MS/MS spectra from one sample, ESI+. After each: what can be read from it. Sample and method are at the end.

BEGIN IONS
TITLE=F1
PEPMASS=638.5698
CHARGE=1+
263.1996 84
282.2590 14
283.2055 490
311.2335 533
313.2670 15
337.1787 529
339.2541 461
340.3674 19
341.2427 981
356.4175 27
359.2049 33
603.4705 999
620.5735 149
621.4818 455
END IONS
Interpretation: Ion formula probably C39H76NO5+. A better scan would help confirm this. Some main peaks are unassigned, so the spectrum may be mixed. Eluted at 1399 s.

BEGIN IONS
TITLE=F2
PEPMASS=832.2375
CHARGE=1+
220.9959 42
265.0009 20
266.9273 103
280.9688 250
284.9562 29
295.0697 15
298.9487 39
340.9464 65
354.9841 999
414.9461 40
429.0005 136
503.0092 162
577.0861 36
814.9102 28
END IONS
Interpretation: Reads as siloxane background ion. A better scan would help confirm this. Confidence 0.93. Eluted at 1403 s.

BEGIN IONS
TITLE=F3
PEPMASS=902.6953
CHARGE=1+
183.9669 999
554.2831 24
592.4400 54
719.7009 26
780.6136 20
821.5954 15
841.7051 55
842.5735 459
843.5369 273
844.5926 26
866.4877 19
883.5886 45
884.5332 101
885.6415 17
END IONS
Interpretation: Ion formula probably C54H97NO7P+. A better scan would help confirm this. Some main peaks are unassigned, so the spectrum may be mixed. Eluted at 1404 s.

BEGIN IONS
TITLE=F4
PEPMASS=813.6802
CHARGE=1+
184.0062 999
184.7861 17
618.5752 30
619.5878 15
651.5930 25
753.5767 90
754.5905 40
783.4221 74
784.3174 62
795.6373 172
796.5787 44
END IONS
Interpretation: Probably SM 42:2;O2, C47H93N2O6P, as [M+H]+. A better scan would help confirm this. Confidence 0.76. Eluted at 1412 s.

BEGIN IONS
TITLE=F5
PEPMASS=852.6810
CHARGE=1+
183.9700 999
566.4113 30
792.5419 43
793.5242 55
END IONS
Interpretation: Ion formula probably C50H95NO7P+. A better scan would help confirm this. Some main peaks are unassigned, so the spectrum may be mixed. Eluted at 1424 s.

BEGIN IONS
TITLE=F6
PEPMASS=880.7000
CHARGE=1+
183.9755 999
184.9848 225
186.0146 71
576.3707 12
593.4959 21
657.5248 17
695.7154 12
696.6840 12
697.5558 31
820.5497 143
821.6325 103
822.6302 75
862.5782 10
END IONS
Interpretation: Tentatively the lipid PC 44:3 (C52H98NO8P, [M+H-H2O]+). The selected precursor is its M+2 isotope peak. Confidence 0.53. Eluted at 1425 s.

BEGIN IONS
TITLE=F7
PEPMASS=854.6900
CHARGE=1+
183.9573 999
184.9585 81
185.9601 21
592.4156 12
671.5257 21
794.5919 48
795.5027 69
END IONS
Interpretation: Ion formula probably C50H95NO7P+. The selected precursor is its M+2 isotope peak. Eluted at 1426 s.

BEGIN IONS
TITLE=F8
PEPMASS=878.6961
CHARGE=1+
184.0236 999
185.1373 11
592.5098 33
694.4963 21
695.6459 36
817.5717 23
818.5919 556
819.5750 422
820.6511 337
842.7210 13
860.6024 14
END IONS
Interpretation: Ion formula probably C52H97NO7P+. A better scan would help confirm this. Eluted at 1428 s.

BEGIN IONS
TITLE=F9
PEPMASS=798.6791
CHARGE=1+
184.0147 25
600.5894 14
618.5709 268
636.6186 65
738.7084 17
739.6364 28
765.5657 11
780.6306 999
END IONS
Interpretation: Ion formula C47H92NO8+; adduct and structure open. A better scan would help confirm this. Eluted at 1429 s.

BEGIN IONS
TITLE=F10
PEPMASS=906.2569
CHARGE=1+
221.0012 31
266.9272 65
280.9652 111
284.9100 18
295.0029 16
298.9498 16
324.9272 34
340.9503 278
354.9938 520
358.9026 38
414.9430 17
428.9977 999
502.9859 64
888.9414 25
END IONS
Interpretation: Reads as siloxane background ion. A better scan would help confirm this. Confidence 0.93. Eluted at 1430 s.

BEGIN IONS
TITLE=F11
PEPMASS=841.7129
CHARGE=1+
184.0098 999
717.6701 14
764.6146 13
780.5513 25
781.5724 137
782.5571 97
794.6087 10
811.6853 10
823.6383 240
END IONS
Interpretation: Ion formula probably C49H98N2O6P+. A better scan would help confirm this. Eluted at 1436 s.

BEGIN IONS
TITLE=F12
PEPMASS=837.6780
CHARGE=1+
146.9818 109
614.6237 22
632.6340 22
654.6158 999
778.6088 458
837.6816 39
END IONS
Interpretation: Probably SM 42:1;O2, C47H95N2O6P, as [M+Na]+. Confidence 0.83. Eluted at 1440 s.
Peak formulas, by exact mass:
  837.6816 = C47H95N2NaO6P+ (precursor)
  778.6088 = C44H86NNaO6P+ loss of C3H9N
  146.9818 = C2H5NaO4P+

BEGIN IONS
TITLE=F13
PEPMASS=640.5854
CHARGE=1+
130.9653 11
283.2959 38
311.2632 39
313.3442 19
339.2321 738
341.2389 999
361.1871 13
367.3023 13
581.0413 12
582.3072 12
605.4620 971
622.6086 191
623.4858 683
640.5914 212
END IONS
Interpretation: Ion formula probably C39H78NO5+. Some main peaks are unassigned, so the spectrum may be mixed. Eluted at 1445 s.

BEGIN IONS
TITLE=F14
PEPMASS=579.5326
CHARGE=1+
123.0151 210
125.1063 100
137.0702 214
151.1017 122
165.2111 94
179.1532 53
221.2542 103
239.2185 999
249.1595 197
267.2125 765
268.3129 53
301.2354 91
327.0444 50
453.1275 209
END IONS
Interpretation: Ion formula C37H71O4+; adduct and structure open. A better scan would help confirm this. Eluted at 1445 s.

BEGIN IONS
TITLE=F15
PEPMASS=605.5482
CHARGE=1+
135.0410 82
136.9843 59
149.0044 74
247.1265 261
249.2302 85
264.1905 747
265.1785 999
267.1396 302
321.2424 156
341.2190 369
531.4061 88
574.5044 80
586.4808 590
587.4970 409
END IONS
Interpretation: Ion formula C39H73O4+; adduct and structure open. A better scan would help confirm this. Eluted at 1446 s.

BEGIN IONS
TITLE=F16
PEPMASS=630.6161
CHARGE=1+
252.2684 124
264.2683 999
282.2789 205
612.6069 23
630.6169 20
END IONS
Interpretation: Tentatively the lipid Cer 42:2;O2 (C42H81NO3, [M+H-H2O]+). Confidence 0.67. Eluted at 1452 s.
Peak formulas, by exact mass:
  630.6169 = C42H80NO2+ (precursor)
  282.2789 = C18H36NO+
  264.2683 = C18H34N+
  252.2684 = C17H34N+

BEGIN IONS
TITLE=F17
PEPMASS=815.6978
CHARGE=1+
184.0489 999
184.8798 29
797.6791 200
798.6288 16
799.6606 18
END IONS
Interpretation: Ion formula probably C47H96N2O6P+. Confidence 0.72. Eluted at 1458 s.

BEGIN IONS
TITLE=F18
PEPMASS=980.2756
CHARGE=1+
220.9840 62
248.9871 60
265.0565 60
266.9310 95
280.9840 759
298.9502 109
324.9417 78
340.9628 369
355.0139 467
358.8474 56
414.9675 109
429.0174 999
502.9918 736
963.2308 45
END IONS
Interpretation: Reads as siloxane background ion. A better scan would help confirm this. Confidence 0.93. Eluted at 1462 s.

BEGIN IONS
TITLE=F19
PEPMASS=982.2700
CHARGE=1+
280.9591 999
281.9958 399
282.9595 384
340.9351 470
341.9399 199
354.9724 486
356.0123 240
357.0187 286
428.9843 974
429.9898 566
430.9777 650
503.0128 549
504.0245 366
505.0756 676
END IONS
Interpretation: Reads as siloxane background ion. A better scan would help confirm this. Confidence 0.93. Eluted at 1462 s.

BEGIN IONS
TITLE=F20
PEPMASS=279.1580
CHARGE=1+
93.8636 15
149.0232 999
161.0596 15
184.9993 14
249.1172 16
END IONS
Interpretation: Likely formula C16H22O4 ([M+H]+, ion C16H23O4+). Confidence 0.78. Eluted at 1468 s.
Chance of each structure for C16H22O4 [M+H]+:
  Dibutyl phthalate, CCCCOC(=O)c1ccccc1C(=O)OCCCC: 0.27
  Diisobutyl phthalate, CC(C)COC(=O)c1ccccc1C(=O)OCC(C)C: 0.07
  Octyl hydrogen phthalate, CCCCCCCCOC(=O)c1ccccc1C(=O)O: 0.06
  something else: 0.60
Peak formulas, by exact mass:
  149.0232 = C8H5O3+

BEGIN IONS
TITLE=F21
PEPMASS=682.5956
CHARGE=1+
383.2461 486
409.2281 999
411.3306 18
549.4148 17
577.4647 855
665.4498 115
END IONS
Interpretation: Ion formula C41H80NO6+; adduct and structure open. A better scan would help confirm this. Some main peaks are unassigned, so the spectrum may be mixed. Eluted at 1471 s.

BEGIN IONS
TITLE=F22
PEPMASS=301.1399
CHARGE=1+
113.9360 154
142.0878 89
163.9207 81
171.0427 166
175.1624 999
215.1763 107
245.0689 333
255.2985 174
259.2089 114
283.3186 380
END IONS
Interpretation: Ion formula probably C16H22NaO4+. Eluted at 1481 s.

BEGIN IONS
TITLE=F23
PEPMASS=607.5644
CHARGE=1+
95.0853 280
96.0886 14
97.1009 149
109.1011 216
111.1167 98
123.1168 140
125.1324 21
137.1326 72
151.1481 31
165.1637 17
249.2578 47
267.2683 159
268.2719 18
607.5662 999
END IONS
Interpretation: Ion formula C39H75O4+; adduct and structure open. Confidence 1.00. Eluted at 1486 s.
Peak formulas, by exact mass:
  607.5662 = C39H75O4+ (precursor)
  267.2683 = C18H35O+
  249.2578 = C18H33+
  165.1637 = C12H21+
  151.1481 = C11H19+
  137.1326 = C10H17+
  125.1324 = C9H17+
  123.1168 = C9H15+
  111.1167 = C8H15+
  109.1011 = C8H13+
  97.1009 = C7H13+
  95.0853 = C7H11+

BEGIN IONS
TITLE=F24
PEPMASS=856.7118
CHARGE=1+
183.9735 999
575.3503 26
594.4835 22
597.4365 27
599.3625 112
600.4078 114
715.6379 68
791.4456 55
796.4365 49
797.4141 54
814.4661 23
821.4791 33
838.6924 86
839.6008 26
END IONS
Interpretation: Ion formula C50H99NO7P+; adduct and structure open. A better scan would help confirm this. Some main peaks are unassigned, so the spectrum may be mixed. Eluted at 1488 s.

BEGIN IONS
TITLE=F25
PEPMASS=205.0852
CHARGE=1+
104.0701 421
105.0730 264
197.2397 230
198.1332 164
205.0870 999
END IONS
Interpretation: Ion formula C12H13O3+; adduct and structure open. A better scan would help confirm this. Eluted at 1488 s.

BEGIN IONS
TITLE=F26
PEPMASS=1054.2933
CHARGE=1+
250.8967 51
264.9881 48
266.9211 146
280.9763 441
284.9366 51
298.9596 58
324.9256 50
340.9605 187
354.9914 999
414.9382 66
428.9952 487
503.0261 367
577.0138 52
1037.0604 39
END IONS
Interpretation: Reads as siloxane background ion. A better scan would help confirm this. Confidence 0.93. Eluted at 1492 s.

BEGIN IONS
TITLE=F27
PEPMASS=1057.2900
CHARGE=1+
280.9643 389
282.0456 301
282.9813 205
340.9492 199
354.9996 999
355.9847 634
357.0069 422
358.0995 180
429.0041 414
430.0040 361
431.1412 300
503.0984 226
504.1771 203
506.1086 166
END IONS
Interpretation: Reads as siloxane background ion. A better scan would help confirm this. Confidence 0.93. Eluted at 1502 s.

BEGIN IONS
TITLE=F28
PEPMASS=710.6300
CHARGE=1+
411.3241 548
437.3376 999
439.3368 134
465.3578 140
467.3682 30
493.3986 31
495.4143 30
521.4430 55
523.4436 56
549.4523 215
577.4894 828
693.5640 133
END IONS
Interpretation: Ion formula C43H84NO6+; adduct and structure open. A better scan would help confirm this. Some main peaks are unassigned, so the spectrum may be mixed. Eluted at 1508 s.

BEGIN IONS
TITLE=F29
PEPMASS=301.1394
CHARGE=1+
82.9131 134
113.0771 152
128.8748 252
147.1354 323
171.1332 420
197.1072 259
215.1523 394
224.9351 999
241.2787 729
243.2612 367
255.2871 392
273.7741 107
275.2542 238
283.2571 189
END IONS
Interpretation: Ion formula C16H22NaO4+; adduct and structure open. Another ion of the same compound would help confirm this. Eluted at 1510 s.

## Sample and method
Organism: Homo sapiens
Mass spectrometer: LTQ Velos ETD
Material: blood plasma
Clinical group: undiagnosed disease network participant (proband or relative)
Method: LC-MS/MS lipidomics, positive mode
Study: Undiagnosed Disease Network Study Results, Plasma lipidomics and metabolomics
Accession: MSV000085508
